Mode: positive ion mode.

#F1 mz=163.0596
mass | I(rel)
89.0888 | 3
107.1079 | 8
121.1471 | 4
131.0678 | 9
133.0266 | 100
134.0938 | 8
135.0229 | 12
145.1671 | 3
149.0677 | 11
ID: Ion formula probably C6H11O5+. This scan alone may not settle the call. Much of the strong signal is not assigned to this ion. Elutes at 10.5 min.

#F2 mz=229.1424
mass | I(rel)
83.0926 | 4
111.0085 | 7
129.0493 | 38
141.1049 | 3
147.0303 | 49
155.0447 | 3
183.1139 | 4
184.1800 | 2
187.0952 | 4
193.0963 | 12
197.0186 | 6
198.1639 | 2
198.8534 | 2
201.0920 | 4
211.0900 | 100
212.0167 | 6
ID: Ion formula probably C12H21O4+. This scan alone may not settle the call. Much of the strong signal is not assigned to this ion. Elutes at 10.5 min.

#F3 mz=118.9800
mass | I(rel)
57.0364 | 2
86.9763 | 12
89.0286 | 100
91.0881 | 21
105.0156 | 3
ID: Reads as inorganic or metal-containing ion. This scan alone may not settle the call. Confidence 0.78. Elutes at 10.5 min.

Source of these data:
Source: Homo sapiens
Instrument: LTQ Orbitrap Velos (Thermo Scientific)
Preparation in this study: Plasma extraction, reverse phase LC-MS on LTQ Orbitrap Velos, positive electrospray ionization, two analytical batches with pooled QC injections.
Sample metadata: material: maternal plasma
Data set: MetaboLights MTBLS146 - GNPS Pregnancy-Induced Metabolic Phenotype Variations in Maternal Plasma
Keywords: Homo sapiens
Accession: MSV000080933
